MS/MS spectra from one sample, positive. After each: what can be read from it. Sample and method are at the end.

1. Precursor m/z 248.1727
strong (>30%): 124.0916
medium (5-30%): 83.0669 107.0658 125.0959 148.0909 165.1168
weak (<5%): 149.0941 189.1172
Tentative composition C12H19N6+. The selected precursor is its M+1 isotope peak. tR 9.7 min.

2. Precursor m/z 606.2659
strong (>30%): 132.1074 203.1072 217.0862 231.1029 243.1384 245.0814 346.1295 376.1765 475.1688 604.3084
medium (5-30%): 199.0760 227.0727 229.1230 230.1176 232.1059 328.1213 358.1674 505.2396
Tentative composition C24H40N5O13+. tR 1.7 min.
Fragment ions: 199.0760 = C13H11O2+; 203.1072 = C13H15O2+; 217.0862 = C13H13O3+; 229.1230 = C15H17O2+; 230.1176 = C14H16NO2+; 231.1029 = C14H15O3+; 243.1384 = C16H19O2+; 358.1674 = C13H28NO10+; 376.1765 = C20H26NO6+

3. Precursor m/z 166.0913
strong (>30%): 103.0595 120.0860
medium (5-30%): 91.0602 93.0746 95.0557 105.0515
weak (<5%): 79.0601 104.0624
Tentative formulas, best first: C6H16NO2S+ 0.26. Neutral losses: CH2O2 to 120.0860. tR 1.5 min.

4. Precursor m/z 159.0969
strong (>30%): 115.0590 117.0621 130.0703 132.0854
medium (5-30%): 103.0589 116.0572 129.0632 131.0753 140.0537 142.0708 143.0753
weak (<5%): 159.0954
Tentative formulas, best first: C7H15N2S+ 0.54. Top candidate: [M+H]+ of C7H14N2S. If C7H15N2S+: fragment formulas: 132.0854 C6H14NS+, 130.0703 C6H12NS+, 115.0590 C6H11S+, 103.0589 C5H11S+. Neutral losses: NH3 to 142.0708, HCN to 132.0854. tR 2.0 min.

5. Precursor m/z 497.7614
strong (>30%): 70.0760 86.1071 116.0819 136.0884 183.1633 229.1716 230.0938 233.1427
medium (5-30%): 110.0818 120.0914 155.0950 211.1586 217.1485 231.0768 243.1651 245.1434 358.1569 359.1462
No confident match or formula. tR 3.7 min.

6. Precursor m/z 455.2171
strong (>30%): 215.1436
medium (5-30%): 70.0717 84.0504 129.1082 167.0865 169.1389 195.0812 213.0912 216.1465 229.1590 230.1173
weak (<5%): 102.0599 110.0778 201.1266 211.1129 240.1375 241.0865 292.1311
Tentative composition C20H31N4O8+. A better scan would help confirm this. tR 1.2 min.
Fragment ions: 167.0865 = C13H11+; 195.0812 = C14H11O+; 213.0912 = C14H13O2+; 215.1436 = C15H19O+; 229.1590 = C16H21O+; 230.1173 = C14H16NO2+; 241.0865 = C15H13O3+

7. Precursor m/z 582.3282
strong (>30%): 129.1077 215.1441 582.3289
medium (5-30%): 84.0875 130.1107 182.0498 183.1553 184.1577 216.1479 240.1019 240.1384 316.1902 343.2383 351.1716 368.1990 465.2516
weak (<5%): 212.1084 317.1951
Ion formula C26H44N7O8+; adduct and structure open. A better scan would help confirm this. tR 2.3 min.

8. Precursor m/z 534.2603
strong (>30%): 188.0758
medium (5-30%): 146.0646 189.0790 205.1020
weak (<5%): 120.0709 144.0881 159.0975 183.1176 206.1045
Tentative composition C25H36N5O8+. A better scan would help confirm this. tR 2.0 min.

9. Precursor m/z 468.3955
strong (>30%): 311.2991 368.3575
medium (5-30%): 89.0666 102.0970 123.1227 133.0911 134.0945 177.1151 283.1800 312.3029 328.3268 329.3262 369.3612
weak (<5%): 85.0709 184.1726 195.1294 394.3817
Tentative composition C24H54NO7+. A better scan would help confirm this. tR 6.3 min.

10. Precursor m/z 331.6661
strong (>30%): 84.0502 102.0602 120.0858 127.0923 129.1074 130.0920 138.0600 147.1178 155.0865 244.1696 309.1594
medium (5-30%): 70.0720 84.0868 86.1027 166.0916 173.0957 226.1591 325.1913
Unknown. tR 0.9 min.

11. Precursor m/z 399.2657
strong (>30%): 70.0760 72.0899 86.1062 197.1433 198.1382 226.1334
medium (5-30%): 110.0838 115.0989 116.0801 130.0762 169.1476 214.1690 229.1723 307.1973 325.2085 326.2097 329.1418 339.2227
Tentative formulas, best first: C24H35N2O3+ 0.11. tR 3.6 min.

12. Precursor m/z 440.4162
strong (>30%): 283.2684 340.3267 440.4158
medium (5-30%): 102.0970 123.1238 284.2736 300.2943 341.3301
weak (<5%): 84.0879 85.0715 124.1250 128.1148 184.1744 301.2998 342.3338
Tentative composition C27H54NO3+. A better scan would help confirm this. Much of the strong signal is not assigned to this ion. tR 5.9 min.

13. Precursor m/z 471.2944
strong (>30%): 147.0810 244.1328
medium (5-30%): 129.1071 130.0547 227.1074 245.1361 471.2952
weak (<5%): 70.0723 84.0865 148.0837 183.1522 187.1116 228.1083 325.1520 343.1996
Tentative composition C21H39N6O6+. tR 0.8 min.
Fragment ions: 147.0810 = C10H11O+; 227.1074 = C15H15O2+; 244.1328 = C15H18NO2+; 471.2952 = C21H39N6O6+ precursor

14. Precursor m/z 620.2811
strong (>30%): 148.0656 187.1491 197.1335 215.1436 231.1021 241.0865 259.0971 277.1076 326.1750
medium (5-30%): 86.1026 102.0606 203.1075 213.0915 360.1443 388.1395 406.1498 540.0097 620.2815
Likely formula C25H41N5O13 ([M+H]+, ion C25H42N5O13+). Class: Polypeptides. A better scan would help confirm this. tR 1.1 min.
Fragment ions: 187.1491 = C14H19+; 197.1335 = C15H17+; 203.1075 = C13H15O2+; 213.0915 = C14H13O2+; 215.1436 = C15H19O+; 231.1021 = C14H15O3+; 241.0865 = C15H13O3+; 326.1750 = C20H24NO3+; 360.1443 = C14H22N3O8+; 388.1395 = C15H22N3O9+; 406.1498 = C15H24N3O10+; 620.2815 = C25H42N5O13+ precursor

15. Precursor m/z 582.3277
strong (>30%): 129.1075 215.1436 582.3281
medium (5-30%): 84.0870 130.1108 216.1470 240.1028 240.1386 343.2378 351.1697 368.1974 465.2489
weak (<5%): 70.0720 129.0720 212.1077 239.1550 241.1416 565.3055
Likely formula C26H43N7O8 ([M+H]+, ion C26H44N7O8+). tR 1.2 min.

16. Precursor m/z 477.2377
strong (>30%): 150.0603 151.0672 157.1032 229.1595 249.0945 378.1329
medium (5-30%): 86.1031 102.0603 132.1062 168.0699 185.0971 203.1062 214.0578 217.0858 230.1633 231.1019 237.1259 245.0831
Likely formula C20H36N4O7S ([M+H]+, ion C20H37N4O7S+). A better scan would help confirm this. tR 1.6 min.
Candidates for C20H36N4O7S [M+H]+, with the chance of each: CCC(C)C(NC(=O)C1CCCN1C(=O)C(CCS(C)=O)NC(=O)C(N)C(C)O)C(=O)O (in silico) (0.07); CC(C)CC(NC(=O)C1CCCN1C(=O)C(CCS(C)=O)NC(=O)C(N)C(C)O)C(=O)O (in silico) (0.03); none of these (0.90)
Fragment ions: 150.0603 = C5H12NO2S+; 157.1032 = C9H17S+; 168.0699 = C5H14NO3S+; 185.0971 = C13H13O+; 203.1062 = C13H15O2+; 217.0858 = C13H13O3+; 229.1595 = C16H21O+; 231.1019 = C14H15O3+; 249.0945 = C14H17O2S+; 378.1329 = C14H24N3O7S+ (loss of C6H13N)

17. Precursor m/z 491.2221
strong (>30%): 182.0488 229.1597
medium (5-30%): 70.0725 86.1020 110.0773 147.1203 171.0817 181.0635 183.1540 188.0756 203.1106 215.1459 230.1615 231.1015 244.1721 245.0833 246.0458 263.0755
Likely formula C20H34N4O8S ([M+H]+, ion C20H35N4O8S+). A better scan would help confirm this. tR 2.0 min.
Fragment ions: 147.1203 = C8H19S+; 171.0817 = C12H11O+; 182.0488 = C5H12NO4S+; 188.0756 = C8H14NO2S+; 203.1106 = C10H19O2S+; 215.1459 = C12H23OS+; 229.1597 = C16H21O+; 231.1015 = C14H15O3+

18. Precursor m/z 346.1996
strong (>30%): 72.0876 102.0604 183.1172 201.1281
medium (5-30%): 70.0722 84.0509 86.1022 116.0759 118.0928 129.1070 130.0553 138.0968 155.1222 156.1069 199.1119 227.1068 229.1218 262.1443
Tentative composition C15H28N3O6+. tR 1.3 min.

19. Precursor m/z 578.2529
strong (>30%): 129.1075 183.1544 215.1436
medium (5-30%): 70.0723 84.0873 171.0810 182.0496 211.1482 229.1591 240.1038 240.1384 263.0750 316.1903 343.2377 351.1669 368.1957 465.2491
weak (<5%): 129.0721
Likely formula C23H39N5O10S ([M+H]+, ion C23H40N5O10S+). Class: Polypeptides. tR 1.6 min.
Fragment ions: 129.0721 = C7H13S+; 171.0810 = C12H11O+; 211.1482 = C16H19+; 215.1436 = C15H19O+; 229.1591 = C16H21O+; 465.2491 = C20H37N2O10+

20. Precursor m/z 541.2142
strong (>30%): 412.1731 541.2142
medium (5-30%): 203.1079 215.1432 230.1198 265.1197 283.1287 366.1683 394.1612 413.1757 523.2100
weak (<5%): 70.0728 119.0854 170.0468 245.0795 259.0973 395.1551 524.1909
Tentative composition C21H34N4NaO11+. tR 1.6 min.
Fragment ions: 119.0854 = C9H11+; 203.1079 = C13H15O2+; 230.1198 = C14H16NO2+; 524.1909 = C21H31N3NaO11+ (loss of NH3); 541.2142 = C21H34N4NaO11+ precursor

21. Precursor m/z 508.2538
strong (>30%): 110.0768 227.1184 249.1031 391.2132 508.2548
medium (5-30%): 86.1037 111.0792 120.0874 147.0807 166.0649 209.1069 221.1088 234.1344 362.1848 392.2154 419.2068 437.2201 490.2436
Tentative composition C22H34N7O7+. Another ion of the same compound would help confirm this. tR 2.2 min.
Fragment ions: 147.0807 = C10H11O+; 166.0649 = C12H8N+; 209.1069 = C14H13N2+; 221.1088 = C15H13N2+; 227.1184 = C14H15N2O+; 249.1031 = C16H13N2O+; 362.1848 = C17H24N5O4+; 490.2436 = C22H32N7O6+ (loss of H2O); 508.2548 = C22H34N7O7+ precursor

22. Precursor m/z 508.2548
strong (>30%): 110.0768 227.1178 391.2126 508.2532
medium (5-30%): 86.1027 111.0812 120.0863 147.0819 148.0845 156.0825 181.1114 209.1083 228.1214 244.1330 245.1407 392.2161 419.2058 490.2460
Tentative composition C22H34N7O7+. Another ion of the same compound would help confirm this. tR 1.4 min.
Fragment ions: 147.0819 = C10H11O+; 156.0825 = C11H10N+; 209.1083 = C14H13N2+; 227.1178 = C14H15N2O+; 419.2058 = C19H27N6O5+ (loss of C3H7NO2); 490.2460 = C22H32N7O6+ (loss of H2O); 508.2532 = C22H34N7O7+ precursor

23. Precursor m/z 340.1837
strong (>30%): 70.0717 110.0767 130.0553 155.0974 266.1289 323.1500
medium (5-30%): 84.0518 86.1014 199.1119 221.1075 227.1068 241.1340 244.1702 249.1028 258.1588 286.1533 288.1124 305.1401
Neutral losses: 3 H2O to 286.1533. tR 1.3 min.

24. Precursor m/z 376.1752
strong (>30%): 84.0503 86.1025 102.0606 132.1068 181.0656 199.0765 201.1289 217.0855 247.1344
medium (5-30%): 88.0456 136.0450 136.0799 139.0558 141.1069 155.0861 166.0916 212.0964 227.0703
Neutral losses: C5H7NO3 to 247.1344. Fragments with one fitting formula: 155.0861 C12H11+. tR 1.7 min.

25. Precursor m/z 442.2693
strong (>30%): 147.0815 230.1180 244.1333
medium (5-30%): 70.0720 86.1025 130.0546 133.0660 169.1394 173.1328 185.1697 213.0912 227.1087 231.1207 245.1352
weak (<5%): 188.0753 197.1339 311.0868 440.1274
Likely formula C20H35N5O6 ([M+H]+, ion C20H36N5O6+). A better scan would help confirm this. tR 1.8 min.
Candidates for C20H35N5O6 [M+H]+, with the chance of each: CCC(C)C(N)C(=O)NC(C(=O)N1CCCC1C(=O)NC(CC(N)=O)C(=O)O)C(C)C (in silico) (0.07); CC(C)CC(N)C(=O)NC(C(=O)N1CCCC1C(=O)NC(CC(N)=O)C(=O)O)C(C)C (in silico) (0.03); none of these (0.90)
Fragment ions: 133.0660 = C9H9O+; 147.0815 = C10H11O+; 173.1328 = C13H17+; 213.0912 = C14H13O2+; 227.1087 = C15H15O2+; 230.1180 = C14H16NO2+

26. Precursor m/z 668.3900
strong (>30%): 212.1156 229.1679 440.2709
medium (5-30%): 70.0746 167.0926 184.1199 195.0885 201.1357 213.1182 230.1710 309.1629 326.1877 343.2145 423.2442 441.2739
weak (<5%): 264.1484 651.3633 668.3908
No confident match or formula. tR 3.3 min.

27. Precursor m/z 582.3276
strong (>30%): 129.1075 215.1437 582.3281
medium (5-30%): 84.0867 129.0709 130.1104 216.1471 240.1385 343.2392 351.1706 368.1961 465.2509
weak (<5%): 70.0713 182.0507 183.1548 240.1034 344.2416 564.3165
Likely formula C26H43N7O8 ([M+H]+, ion C26H44N7O8+). Class: Polypeptides. tR 1.7 min.
Fragment ions: 129.0709 = C10H9+; 215.1437 = C15H19O+; 240.1385 = C16H18NO+; 343.2392 = C21H31N2O2+; 368.1961 = C16H26N5O5+; 582.3281 = C26H44N7O8+ precursor

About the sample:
Organism or sample type: Staphylococcus aureus
Acquired on: maXis
Preparation in this study: Untargeted reversed-phase C18 HRLC-MS/MS on a maXis instrument.
Medium: RPMI
Method: RP-C18 untargeted LC-MS/MS, maXis
Dataset: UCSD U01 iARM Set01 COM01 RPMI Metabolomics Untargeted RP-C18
